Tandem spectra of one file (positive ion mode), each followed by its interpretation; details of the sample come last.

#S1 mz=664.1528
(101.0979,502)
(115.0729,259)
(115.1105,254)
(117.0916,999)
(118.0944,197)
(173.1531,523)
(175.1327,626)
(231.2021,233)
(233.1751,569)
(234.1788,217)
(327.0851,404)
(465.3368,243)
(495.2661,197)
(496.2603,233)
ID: By mass alone: 101.0979 C6H13O+. RT 533 s.

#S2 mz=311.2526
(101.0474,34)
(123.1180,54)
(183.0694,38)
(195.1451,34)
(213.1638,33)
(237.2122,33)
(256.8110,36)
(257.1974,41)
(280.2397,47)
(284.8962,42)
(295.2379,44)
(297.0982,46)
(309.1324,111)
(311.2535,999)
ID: Ion formula C17H36NaO3+; adduct and structure open. This ion alone may not settle the call. RT 423 s.

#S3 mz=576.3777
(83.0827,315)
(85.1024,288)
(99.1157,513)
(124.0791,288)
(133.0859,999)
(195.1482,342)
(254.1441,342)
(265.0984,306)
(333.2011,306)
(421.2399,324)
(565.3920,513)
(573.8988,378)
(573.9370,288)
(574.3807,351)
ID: By mass alone: 99.1157 C7H15+, 85.1024 C6H13+. RT 496 s.

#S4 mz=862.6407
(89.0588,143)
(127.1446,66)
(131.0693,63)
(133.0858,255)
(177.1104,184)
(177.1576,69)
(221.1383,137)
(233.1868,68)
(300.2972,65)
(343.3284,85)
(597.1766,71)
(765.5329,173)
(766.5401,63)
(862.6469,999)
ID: By mass alone: 89.0588 C4H9O2+. RT 448 s.

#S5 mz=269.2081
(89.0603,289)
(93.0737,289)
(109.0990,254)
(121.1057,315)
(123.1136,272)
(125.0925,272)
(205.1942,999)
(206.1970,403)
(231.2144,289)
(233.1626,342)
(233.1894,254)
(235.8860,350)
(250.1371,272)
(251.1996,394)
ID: Losses from the precursor: H2O to 251.1996, 2 H2O to 233.1894, CH2O2 + H2O to 205.1942. Best ion formula, uncertain: C16H29O3+. A better scan would help confirm this. Some main peaks are unassigned, so the spectrum may be mixed. RT 360 s.

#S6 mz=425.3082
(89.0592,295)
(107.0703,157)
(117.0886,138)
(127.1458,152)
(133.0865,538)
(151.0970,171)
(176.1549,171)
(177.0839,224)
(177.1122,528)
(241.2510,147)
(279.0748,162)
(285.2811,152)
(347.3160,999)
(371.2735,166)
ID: Best ion formula, uncertain: C21H45O8+. A better scan would help confirm this. RT 431 s.
Chance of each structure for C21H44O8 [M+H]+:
  CCCCCCCOCCOCCOCCOCCOCCOCCOCCO: 0.28
  CCCCOCCOCCOCCOCCOCC(O)COCCOCCCC: 0.07
  not listed: 0.65

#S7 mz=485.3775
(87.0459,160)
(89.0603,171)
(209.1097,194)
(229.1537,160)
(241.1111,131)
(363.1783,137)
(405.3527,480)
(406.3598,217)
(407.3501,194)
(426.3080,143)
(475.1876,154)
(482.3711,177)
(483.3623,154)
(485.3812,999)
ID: Losses from the precursor: C3H9N to 426.3080. By mass alone: 89.0603 C4H9O2+, 87.0459 C4H7O2+. RT 472 s.

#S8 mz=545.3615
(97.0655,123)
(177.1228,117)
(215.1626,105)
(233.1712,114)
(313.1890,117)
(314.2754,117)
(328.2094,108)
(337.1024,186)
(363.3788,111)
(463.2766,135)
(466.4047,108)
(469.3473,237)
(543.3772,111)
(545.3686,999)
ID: Best ion formula, uncertain: C27H54NaO9+. This ion alone may not settle the call. RT 473 s.

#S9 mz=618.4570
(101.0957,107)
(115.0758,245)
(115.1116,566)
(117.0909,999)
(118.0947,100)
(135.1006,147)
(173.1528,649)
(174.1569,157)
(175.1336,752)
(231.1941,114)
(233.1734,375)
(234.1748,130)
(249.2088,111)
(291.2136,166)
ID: By mass alone: 135.1006 C6H15O3+. RT 530 s.

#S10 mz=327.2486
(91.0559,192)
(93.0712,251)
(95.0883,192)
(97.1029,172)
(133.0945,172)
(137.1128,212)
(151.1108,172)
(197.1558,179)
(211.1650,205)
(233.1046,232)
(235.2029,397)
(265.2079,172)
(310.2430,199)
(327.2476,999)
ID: By mass alone: 97.1029 C7H13+, 93.0712 C7H9+. RT 379 s.

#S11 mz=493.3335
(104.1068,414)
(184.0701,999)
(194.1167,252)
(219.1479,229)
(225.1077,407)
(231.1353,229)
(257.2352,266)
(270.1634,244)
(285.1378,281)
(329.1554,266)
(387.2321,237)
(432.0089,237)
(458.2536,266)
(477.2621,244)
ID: By mass alone: 104.1068 C5H14NO+. RT 352 s.

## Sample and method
Organism: Homo sapiens
MS platform: maXis
Method: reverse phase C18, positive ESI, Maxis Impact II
Clinical group: healthy
Material: skin swab, lower back
Time: Week 3
Dataset: Lululemon clothes study
